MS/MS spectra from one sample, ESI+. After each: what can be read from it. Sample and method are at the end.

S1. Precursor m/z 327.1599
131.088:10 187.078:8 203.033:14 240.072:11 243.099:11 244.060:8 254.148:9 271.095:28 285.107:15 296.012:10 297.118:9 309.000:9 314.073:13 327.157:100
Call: Best ion formula, uncertain: C20H23O4+. tR 4.4 min.

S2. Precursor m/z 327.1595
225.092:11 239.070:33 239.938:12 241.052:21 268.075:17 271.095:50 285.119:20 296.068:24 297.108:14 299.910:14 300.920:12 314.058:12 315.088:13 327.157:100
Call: Best ion formula, uncertain: C20H23O4+. tR 4.4 min.

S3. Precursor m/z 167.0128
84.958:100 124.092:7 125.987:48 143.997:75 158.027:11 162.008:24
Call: Reads as inorganic or metal-containing ion. Confidence 0.80. tR 4.4 min.

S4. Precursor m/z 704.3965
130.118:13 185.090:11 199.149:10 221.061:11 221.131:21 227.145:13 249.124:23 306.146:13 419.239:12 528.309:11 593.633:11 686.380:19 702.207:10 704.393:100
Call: Likely formula C34H53N7O9 ([M+H]+, ion C34H54N7O9+). This scan alone may not settle the call. Confidence 0.82. tR 4.5 min.
Fragment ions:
- 704.393 = precursor
- 686.380 = C34H52N7O8+ (loss of H2O)
- 249.124 = C13H17N2O3+
- 221.131 = C17H17+
- 199.149 = C15H19+

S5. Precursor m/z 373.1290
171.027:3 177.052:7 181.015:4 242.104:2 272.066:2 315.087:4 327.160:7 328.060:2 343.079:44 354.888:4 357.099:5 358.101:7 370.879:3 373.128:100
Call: Likely formula C20H20O7 ([M+H]+, ion C20H21O7+). Confidence 0.84. tR 4.5 min.
Fragment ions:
- 373.128 = precursor
- 357.099 = C19H17O7+ (loss of CH4)
- 343.079 = C18H15O7+ (loss of C2H6)
- 315.087 = C17H15O6+ (loss of C3H6O)
- 171.027 = C7H7O5+

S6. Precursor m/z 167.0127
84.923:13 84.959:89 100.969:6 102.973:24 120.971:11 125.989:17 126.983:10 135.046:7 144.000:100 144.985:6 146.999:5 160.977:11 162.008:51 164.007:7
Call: Probably not a sample metabolite as such: calcium adduct ion, CaC5H7N2O2+. Confidence 0.86. tR 4.5 min.

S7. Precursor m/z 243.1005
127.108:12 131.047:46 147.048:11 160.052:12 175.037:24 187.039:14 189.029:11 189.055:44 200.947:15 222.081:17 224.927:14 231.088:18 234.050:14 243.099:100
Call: Best ion formula, uncertain: C15H15O3+. Some main peaks are unassigned, so the spectrum may be mixed. tR 4.5 min.

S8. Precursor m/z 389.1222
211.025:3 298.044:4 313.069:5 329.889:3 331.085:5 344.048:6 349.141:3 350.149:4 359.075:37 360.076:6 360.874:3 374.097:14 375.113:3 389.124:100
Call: Likely formula C20H20O8 ([M+H]+, ion C20H21O8+). Likely class: Flavonoids. Confidence 0.88. tR 4.6 min.
Fragment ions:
- 389.124 = precursor
- 359.075 = C18H15O8+ (loss of C2H6)
- 313.069 = C17H13O6+ (loss of C3H8O2)
- 211.025 = C9H7O6+

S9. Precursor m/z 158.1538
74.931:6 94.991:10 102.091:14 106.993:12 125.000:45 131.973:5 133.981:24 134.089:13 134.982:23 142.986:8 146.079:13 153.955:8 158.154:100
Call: Composition C9H20NO+; not identified further. This scan alone may not settle the call. Some main peaks are unassigned, so the spectrum may be mixed. tR 4.6 min.

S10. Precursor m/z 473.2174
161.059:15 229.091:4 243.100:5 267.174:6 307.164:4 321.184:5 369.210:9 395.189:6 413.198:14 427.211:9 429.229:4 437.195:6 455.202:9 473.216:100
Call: Best ion formula, uncertain: C26H33O8+. Confidence 0.60. tR 4.7 min.
Chance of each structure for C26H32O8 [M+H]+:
- CC1(C)OC2CC(=O)OCC23C1CC(O)C1(C)C3CCC2(C)C(c3ccoc3)OC(=O)C3OC321, p=19%
- Isoobacunoic acid, CC1(C)OC(CC(=O)O)C2(C)C1CC(=O)C1(C)C2CCC2(C)C(c3ccoc3)OC(=O)C3OC321, p=3%
- something else, p=78%
Fragment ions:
- 473.216 = precursor
- 455.202 = C26H31O7+ (loss of H2O)
- 437.195 = C26H29O6+ (loss of 2 H2O)
- 429.229 = C25H33O6+ (loss of CO2)
- 427.211 = C25H31O6+ (loss of CH2O2)
- 413.198 = C24H29O6+ (loss of C2H4O2)
- 321.184 = C22H25O2+
- 267.174 = C19H23O+
- 243.100 = C15H15O3+
- 229.091 = C7H17O8+
- 161.059 = C10H9O2+

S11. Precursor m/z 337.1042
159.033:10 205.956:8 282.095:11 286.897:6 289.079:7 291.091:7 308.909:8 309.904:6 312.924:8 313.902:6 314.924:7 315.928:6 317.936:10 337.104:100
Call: Best ion formula, uncertain: C18H18NaO5+. Another ion of the same compound would help confirm this. tR 4.7 min.

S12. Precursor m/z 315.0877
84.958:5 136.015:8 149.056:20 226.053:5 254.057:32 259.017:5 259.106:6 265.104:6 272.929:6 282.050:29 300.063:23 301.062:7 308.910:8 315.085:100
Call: Likely formula C17H14O6 ([M+H]+, ion C17H15O6+). tR 4.7 min.

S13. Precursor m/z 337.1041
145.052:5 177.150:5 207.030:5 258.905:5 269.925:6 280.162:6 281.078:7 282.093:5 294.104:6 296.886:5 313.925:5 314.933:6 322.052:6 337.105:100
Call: Composition C18H18NaO5+; not identified further. Another ion of the same compound would help confirm this. tR 4.8 min.

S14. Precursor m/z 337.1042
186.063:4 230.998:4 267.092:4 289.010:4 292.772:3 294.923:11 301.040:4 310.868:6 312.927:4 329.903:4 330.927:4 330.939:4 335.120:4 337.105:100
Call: Best ion formula, uncertain: C18H18NaO5+. Another ion of the same compound would help confirm this. tR 4.8 min.

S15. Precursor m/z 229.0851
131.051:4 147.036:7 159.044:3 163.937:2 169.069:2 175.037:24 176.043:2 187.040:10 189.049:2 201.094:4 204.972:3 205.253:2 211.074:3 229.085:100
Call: Likely formula C14H12O3 ([M+H]+, ion C14H13O3+). Likely class: Coumarins and derivatives. Confidence 0.74. tR 4.9 min.
Fragment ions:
- 229.085 = precursor
- 211.074 = C14H11O2+ (loss of H2O)
- 187.040 = C11H7O3+ (loss of C3H6)
- 175.037 = C10H7O3+ (loss of C4H6)
- 159.044 = C10H7O2+ (loss of C4H6O)

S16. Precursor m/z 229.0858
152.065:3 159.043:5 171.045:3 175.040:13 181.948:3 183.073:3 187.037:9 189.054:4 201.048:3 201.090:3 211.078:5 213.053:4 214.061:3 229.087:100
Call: Composition C14H13O3+; not identified further. tR 4.9 min.

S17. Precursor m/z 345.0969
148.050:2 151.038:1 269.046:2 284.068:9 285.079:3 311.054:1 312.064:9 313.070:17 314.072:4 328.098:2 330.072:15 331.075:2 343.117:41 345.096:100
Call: Composition C18H17O7+; not identified further. Likely class: Flavonoids. Confidence 1.00. tR 4.9 min.
Fragment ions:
- 345.096 = precursor
- 313.070 = C17H13O6+ (loss of CH4O)
- 269.046 = C15H9O5+ (loss of C3H8O2)

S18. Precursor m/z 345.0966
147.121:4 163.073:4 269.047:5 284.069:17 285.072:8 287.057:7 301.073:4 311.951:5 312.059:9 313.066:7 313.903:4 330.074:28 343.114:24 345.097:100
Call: Composition C18H17O7+; not identified further. tR 4.9 min.

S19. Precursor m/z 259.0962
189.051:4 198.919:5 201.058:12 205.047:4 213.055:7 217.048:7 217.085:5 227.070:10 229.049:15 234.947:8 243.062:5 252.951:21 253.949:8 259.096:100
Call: Best ion formula, uncertain: C15H15O4+. tR 5.0 min.

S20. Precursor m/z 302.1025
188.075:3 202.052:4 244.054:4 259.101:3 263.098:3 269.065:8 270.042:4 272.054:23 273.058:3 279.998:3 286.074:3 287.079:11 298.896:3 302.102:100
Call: Composition C16H16NO5+; not identified further. tR 5.0 min.

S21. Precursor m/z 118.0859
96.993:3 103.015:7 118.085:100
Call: Best ion formula, uncertain: C5H12NO2+. tR 5.0 min.

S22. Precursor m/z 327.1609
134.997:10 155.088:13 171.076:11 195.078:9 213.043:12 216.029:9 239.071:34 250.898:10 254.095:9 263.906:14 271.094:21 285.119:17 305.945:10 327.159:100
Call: Composition C20H23O4+; not identified further. This scan alone may not settle the call. tR 5.0 min.

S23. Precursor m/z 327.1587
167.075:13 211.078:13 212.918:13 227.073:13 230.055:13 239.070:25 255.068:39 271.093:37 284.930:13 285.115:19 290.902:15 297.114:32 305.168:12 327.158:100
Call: Likely formula C20H22O4 ([M+H]+, ion C20H23O4+). tR 5.1 min.

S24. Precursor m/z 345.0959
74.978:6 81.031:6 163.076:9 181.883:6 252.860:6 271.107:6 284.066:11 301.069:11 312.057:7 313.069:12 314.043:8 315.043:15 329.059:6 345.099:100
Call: Best ion formula, uncertain: C18H17O7+. tR 5.1 min.

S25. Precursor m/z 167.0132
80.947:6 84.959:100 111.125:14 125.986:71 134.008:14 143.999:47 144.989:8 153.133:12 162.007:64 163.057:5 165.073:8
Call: Probably not a sample metabolite as such: calcium adduct ion, CaC5H7N2O2+. This scan alone may not settle the call. Confidence 0.83. tR 5.1 min.

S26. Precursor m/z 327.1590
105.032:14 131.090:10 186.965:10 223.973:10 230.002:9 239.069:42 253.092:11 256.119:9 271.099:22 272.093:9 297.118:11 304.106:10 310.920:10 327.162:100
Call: Composition C20H23O4+; not identified further. tR 5.1 min.

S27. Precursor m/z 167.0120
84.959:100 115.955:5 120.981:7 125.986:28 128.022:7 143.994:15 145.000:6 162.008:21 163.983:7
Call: Reads as inorganic or metal-containing ion. Confidence 0.80. tR 5.2 min.

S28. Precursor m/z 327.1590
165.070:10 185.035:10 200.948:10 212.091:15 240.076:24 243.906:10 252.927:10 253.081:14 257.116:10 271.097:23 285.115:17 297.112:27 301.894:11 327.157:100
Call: Likely formula C20H22O4 ([M+H]+, ion C20H23O4+). tR 5.2 min.

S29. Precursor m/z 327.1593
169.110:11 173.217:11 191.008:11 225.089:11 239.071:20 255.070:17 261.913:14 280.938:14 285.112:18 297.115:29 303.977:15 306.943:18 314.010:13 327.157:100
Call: Best ion formula, uncertain: C20H23O4+. tR 5.2 min.

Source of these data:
Source: Citrus sinensis
MS platform: maXis 4G
Preparation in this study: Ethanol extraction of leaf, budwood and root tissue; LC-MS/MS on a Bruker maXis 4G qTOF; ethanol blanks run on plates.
Extract: ethanol
Material: Budwood
Strain: Valencia scion
Setting: orchard grove
Disease rating: 5
Health: Sick
Genotype: rootstock Swingle
Study: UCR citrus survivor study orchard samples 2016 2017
